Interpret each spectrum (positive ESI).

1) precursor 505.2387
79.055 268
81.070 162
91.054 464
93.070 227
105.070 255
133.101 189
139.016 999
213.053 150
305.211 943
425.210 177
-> Fragments with one fitting formula: 133.101 C10H13+, 105.070 C8H9+, 93.070 C7H9+, 91.054 C7H7+, 81.070 C6H9+, 79.055 C6H7+. Eluted at 8.7 min.

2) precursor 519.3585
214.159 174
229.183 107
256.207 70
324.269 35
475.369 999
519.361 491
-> Assigned ions: 475.369 C32H47N2O+, 256.207 C18H26N+, 214.159 C15H20N+. Likely formula C33H46N2O3 ([M+H]+, ion C33H47N2O3+). Eluted at 8.7 min.

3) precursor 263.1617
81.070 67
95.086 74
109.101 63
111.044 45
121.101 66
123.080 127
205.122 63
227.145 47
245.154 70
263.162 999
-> Best ion formula, uncertain: C14H24NaO3+. This spectrum alone may not be enough to confirm it. Eluted at 8.7 min.

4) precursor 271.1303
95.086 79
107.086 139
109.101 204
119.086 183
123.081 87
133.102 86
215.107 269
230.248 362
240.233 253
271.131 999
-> Fragments with one fitting formula: 133.102 C10H13+, 123.081 C8H11O+, 119.086 C9H11+, 109.101 C8H13+, 107.086 C8H11+, 95.086 C7H11+. Eluted at 8.7 min.

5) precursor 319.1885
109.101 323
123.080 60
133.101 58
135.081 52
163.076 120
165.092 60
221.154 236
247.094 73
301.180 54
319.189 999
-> Best ion formula, uncertain: C17H28NaO4+. A better scan would help confirm this. Eluted at 8.8 min.

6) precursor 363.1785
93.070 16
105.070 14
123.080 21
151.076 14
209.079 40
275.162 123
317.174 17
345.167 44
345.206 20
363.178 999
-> Main product ions: 345.167 C18H26NaO5+, 275.162 C15H24NaO3+, 209.079 C9H14NaO4+. Best ion formula, uncertain: C18H28NaO6+. Eluted at 8.9 min.

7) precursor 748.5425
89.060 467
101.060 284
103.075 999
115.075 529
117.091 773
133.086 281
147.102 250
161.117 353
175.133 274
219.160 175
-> Assigned ions: 117.091 C6H13O2+, 115.075 C6H11O2+, 103.075 C5H11O2+, 89.060 C4H9O2+. Likely formula C36H74O14 ([M+NH4]+, ion C36H78NO14+). Likely class: Organooxygen compounds. Eluted at 8.9 min.

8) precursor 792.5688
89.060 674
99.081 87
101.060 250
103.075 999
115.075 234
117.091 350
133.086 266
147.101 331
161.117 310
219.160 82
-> Peaks explained: 103.075 C5H11O2+, 89.060 C4H9O2+. Best ion formula, uncertain: C38H82NO15+. Eluted at 8.9 min.

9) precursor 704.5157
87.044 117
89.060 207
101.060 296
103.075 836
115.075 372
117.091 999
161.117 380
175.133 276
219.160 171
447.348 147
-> Main product ions: 117.091 C6H13O2+, 103.075 C5H11O2+. Likely formula C34H70O13 ([M+NH4]+, ion C34H74NO13+). Likely class: Organooxygen compounds. Eluted at 8.9 min.

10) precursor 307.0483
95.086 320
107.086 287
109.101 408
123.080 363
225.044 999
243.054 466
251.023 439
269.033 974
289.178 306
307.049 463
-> Reads as metal adduct ion. A better scan would help confirm this. Eluted at 9.0 min.

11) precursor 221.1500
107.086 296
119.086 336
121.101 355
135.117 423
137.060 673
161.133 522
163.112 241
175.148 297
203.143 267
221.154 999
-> No annotation. Eluted at 9.0 min.

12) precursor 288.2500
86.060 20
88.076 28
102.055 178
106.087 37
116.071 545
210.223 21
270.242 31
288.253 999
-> Fragments with one fitting formula: 88.076 C4H10NO+. Eluted at 9.0 min.

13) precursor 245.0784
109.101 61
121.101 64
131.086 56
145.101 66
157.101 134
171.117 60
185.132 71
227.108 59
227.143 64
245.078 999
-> Fragments with one fitting formula: 145.101 C11H13+, 131.086 C10H11+, 121.101 C9H13+, 109.101 C8H13+. Eluted at 9.0 min.

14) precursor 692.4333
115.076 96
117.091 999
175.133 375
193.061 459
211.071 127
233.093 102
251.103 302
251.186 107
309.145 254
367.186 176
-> Best ion formula, uncertain: C33H62N3O12+. Eluted at 9.0 min.

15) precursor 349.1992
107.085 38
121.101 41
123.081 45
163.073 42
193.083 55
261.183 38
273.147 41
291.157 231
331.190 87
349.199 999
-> Fragment formulas: 331.190 C18H28NaO4+, 291.157 C15H24NaO4+. Best ion formula, uncertain: C18H30NaO5+. Eluted at 9.1 min.

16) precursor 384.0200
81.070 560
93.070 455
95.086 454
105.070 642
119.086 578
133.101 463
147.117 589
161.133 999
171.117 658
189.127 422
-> Fragments with one fitting formula: 171.117 C13H15+, 161.133 C12H17+, 147.117 C11H15+, 133.101 C10H13+, 119.086 C9H11+, 105.070 C8H9+, 93.070 C7H9+, 81.070 C6H9+. Eluted at 9.1 min.

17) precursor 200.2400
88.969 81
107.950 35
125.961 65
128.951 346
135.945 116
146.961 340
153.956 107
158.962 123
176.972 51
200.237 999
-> Reads as inorganic or metal-containing ion. Eluted at 9.1 min.

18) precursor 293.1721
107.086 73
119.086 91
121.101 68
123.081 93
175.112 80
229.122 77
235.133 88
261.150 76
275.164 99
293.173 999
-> Best ion formula, uncertain: C15H26NaO4+. This spectrum alone may not be enough to confirm it. Eluted at 9.1 min.

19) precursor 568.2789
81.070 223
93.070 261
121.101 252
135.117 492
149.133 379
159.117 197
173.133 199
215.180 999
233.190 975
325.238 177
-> Assigned ions: 233.190 C16H25O+, 215.180 C16H23+, 149.133 C11H17+, 135.117 C10H15+. A weak lead: SQMG 16:3, C25H42O11S, [M+NH4]+. Eluted at 9.1 min.

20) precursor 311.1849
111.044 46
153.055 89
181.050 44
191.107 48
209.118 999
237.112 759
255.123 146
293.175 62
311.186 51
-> Assigned ions: 293.175 C17H25O4+, 255.123 C13H19O5+, 237.112 C13H17O4+, 209.118 C12H17O3+, 191.107 C12H15O2+, 153.055 C8H9O3+. Likely formula C17H26O5 ([M+H]+, ion C17H27O5+). Eluted at 9.2 min.

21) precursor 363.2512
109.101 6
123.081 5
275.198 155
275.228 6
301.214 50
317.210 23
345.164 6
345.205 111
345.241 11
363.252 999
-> Fragments: 345.241 C20H34NaO3+, 317.210 C18H30NaO3+, 301.214 C18H30NaO2+, 275.198 C16H28NaO2+. Likely formula C20H36O4 ([M+Na]+, ion C20H36NaO4+). Eluted at 9.3 min.

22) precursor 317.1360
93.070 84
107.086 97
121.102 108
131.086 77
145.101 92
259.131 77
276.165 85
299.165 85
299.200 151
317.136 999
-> Fragments: 121.102 C9H13+, 107.086 C8H11+. Best ion formula, uncertain: C16H22NaO5+. Eluted at 9.3 min.

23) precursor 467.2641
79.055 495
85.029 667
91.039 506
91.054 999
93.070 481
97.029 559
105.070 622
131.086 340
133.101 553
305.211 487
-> Fragments: 91.054 C7H7+, 85.029 C4H5O2+. Likely the lipid MGMG 16:4 (C25H40O9, [M+H-H2O]+). Eluted at 9.3 min.

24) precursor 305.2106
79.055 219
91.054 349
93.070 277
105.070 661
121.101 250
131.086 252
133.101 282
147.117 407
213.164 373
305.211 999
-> Fragment formulas: 213.164 C16H21+, 147.117 C11H15+, 105.070 C8H9+. A weak lead: MG 16:4, C19H30O4, [M+H-H2O]+. Eluted at 9.3 min.

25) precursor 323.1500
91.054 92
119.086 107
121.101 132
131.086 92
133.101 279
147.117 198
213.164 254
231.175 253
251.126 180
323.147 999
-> Ranked ion formulas (unconfirmed): C17H23O6+, score 0.43. Precursor loses C6H8O6 to 147.117. Fragments with one fitting formula: 147.117 C11H15+, 133.101 C10H13+, 131.086 C10H11+, 121.101 C9H13+, 119.086 C9H11+, 91.054 C7H7+. Eluted at 9.4 min.

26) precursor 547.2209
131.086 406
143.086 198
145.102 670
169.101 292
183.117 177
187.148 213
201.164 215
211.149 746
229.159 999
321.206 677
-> Main product ions: 321.206 C19H29O4+, 229.159 C16H21O+, 211.149 C16H19+. A weak lead: SQMG 16:5, C25H38O11S, [M+H]+. Eluted at 9.4 min.

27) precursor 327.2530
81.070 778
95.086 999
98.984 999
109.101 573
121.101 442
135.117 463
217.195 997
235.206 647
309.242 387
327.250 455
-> The ion is C19H35O4+. Eluted at 9.4 min.

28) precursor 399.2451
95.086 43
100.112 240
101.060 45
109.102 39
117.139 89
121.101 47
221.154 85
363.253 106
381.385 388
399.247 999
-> Fragments with one fitting formula: 121.101 C9H13+, 117.139 C6H17N2+, 109.102 C8H13+, 101.060 C5H9O2+, 100.112 C6H14N+, 95.086 C7H11+. Eluted at 9.5 min.

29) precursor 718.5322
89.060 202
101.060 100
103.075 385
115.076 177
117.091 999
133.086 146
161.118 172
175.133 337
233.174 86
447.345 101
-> Fragment formulas: 175.133 C9H19O3+, 117.091 C6H13O2+, 103.075 C5H11O2+. Likely formula C35H72O13 ([M+NH4]+, ion C35H76NO13+). Eluted at 9.5 min.
Chance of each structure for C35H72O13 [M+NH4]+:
  CC(O)COC(C)COC(C)COC(C)COC(C)COC(C)COC(C)COC(C)COC(C)COC(C)COC(C)COCCO (in silico) (13%)
  CC(CO)OCC(C)OCC(C)OCC(C)OCC(C)OCC(C)OCC(C)OCC(C)OCC(C)OCC(C)OCC(C)OCCO (in silico) (5%)
  not listed (82%)

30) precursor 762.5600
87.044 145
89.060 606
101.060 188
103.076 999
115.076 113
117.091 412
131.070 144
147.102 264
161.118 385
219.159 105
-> Fragments with one fitting formula: 161.118 C8H17O3+, 147.102 C7H15O3+, 131.070 C6H11O3+, 117.091 C6H13O2+, 103.076 C5H11O2+, 101.060 C5H9O2+, 89.060 C4H9O2+, 87.044 C4H7O2+. Eluted at 9.5 min.

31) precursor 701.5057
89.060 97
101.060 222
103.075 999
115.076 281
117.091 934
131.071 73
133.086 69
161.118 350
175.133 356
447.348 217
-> Assigned ions: 117.091 C6H13O2+, 103.075 C5H11O2+. Likely formula C35H72O13 ([M+H]+, ion C35H73O13+). Eluted at 9.5 min.
Chance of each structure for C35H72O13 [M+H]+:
  CC(O)COC(C)COC(C)COC(C)COC(C)COC(C)COC(C)COC(C)COC(C)COC(C)COC(C)COCCO (in silico) (13%)
  CC(CO)OCC(C)OCC(C)OCC(C)OCC(C)OCC(C)OCC(C)OCC(C)OCC(C)OCC(C)OCC(C)OCCO (in silico) (8%)
  not listed (79%)

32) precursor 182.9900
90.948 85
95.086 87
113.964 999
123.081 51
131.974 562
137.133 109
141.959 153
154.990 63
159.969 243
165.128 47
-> Reads as inorganic or metal-containing ion. Eluted at 9.5 min.

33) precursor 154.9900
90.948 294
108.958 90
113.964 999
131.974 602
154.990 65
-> Probably not a sample metabolite as such: iron adduct ion, FeC4H7N2O+. Eluted at 9.5 min.

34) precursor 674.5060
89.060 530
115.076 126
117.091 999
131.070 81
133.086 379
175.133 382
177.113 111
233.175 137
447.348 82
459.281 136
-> Fragments: 117.091 C6H13O2+, 89.060 C4H9O2+. [M+NH4]+ of C33H68O12; probably PPG (11), CC(O)COC(C)COC(C)COC(C)COC(C)COC(C)COC(C)COC(C)COC(C)COC(C)COC(C)CO or a near isomer. Likely class: Organooxygen compounds. Eluted at 9.6 min.
Chance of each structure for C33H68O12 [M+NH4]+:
  PPG (11), CC(O)COC(C)COC(C)COC(C)COC(C)COC(C)COC(C)COC(C)COC(C)COC(C)COC(C)CO (49%)
  not listed (51%)

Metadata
Sample origin: Pseudo-nitzschia hasleana
Mass spectrometer: Q-Exactive
Sample metadata: material: culture dissolved organic matter; extract: filtered (DOM)
Title: Pseudonitzschia Metabolomes
Keywords: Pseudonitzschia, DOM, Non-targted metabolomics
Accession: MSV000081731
